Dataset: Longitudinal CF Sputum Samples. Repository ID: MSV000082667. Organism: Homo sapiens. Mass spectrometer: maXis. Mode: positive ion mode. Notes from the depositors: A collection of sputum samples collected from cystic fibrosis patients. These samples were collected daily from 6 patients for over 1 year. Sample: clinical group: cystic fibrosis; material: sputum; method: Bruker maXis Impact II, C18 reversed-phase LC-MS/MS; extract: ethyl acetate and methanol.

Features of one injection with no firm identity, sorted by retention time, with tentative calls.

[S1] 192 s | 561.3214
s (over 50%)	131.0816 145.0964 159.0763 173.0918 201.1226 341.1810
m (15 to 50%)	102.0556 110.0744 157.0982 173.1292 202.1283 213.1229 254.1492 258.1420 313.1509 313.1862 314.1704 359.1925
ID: Fragments with one fitting formula: 173.0918 C7H13N2O3+, 159.0763 C6H11N2O3+, 145.0964 C6H13N2O2+, 131.0816 C5H11N2O2+, 102.0556 C4H8NO2+.

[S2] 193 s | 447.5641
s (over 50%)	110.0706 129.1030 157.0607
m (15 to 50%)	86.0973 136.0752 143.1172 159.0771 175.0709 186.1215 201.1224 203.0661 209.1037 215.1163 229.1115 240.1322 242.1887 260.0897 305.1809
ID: Fragments with one fitting formula: 157.0607 C6H9N2O3+, 110.0706 C5H8N3+.

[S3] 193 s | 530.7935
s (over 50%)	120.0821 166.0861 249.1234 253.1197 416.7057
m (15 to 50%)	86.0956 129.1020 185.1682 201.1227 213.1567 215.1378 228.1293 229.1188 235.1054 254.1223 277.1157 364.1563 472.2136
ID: Fragments with one fitting formula: 129.1020 C6H13N2O+, 86.0956 C5H12N+.

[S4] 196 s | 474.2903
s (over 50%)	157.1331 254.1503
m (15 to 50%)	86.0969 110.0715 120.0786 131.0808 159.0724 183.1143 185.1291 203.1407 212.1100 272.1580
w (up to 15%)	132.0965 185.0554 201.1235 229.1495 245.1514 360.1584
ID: Fragments with one fitting formula: 131.0808 C5H11N2O2+, 86.0969 C5H12N+.

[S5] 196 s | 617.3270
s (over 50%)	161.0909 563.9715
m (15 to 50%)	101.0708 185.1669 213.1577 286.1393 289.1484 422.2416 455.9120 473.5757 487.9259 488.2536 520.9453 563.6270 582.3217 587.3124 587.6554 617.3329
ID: Fragments with one fitting formula: 101.0708 C4H9N2O+.

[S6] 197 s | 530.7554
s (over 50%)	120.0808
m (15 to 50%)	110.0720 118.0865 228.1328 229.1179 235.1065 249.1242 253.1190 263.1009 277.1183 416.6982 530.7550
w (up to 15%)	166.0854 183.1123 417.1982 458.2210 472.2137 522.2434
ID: Fragments with one fitting formula: 120.0808 C8H10N+, 118.0865 C5H12NO2+.

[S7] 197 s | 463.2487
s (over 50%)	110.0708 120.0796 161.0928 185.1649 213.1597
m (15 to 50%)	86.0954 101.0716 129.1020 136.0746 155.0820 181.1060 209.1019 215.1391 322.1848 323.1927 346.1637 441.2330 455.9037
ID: Fragments with one fitting formula: 129.1020 C6H13N2O+, 110.0708 C5H8N3+.

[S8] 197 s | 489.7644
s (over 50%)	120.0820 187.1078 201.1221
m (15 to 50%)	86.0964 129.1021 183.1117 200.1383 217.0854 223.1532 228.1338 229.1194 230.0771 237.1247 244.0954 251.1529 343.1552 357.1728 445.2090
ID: Fragments with one fitting formula: 129.1021 C6H13N2O+, 86.0964 C5H12N+.

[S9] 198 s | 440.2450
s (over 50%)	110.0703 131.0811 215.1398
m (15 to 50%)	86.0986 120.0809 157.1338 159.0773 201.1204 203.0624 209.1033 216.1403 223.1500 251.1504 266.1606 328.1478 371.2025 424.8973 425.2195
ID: Fragments with one fitting formula: 157.1338 C8H17N2O+, 131.0811 C5H11N2O2+, 120.0809 C8H10N+.

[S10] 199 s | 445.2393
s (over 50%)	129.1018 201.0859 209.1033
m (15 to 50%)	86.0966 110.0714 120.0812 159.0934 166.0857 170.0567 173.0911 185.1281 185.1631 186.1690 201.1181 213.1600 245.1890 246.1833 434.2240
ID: Fragments with one fitting formula: 173.0911 C7H13N2O3+, 120.0812 C8H10N+, 86.0966 C5H12N+.

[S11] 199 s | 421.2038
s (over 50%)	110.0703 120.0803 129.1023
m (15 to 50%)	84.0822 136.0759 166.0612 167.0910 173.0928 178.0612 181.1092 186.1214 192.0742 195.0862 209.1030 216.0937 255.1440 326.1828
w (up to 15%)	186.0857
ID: Fragments with one fitting formula: 136.0759 C8H10NO+, 129.1023 C6H13N2O+, 120.0803 C8H10N+, 110.0703 C5H8N3+.

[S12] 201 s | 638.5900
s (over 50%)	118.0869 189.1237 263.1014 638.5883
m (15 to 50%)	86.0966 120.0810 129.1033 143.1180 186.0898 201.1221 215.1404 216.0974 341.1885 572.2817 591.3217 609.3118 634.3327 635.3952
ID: Fragments with one fitting formula: 143.1180 C7H15N2O+, 120.0810 C8H10N+, 118.0869 C5H12NO2+, 86.0966 C5H12N+.

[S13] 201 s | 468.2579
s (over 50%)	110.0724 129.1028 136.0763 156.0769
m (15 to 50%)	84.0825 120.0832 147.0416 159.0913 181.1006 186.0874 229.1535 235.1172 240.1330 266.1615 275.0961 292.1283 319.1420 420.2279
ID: Fragments with one fitting formula: 159.0913 C10H11N2+, 129.1028 C6H13N2O+.

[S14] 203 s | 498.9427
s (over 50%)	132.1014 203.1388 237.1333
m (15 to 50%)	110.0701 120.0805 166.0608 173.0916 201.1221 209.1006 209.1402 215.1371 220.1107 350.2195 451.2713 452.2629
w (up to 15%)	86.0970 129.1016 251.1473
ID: Fragments with one fitting formula: 173.0916 C7H13N2O3+, 120.0805 C8H10N+, 86.0970 C5H12N+.

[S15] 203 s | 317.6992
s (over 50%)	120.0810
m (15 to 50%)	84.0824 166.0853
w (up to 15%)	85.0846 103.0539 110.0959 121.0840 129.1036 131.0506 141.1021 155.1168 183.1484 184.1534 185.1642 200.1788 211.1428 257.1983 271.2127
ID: Fragments with one fitting formula: 110.0959 C7H12N+, 103.0539 C8H7+.
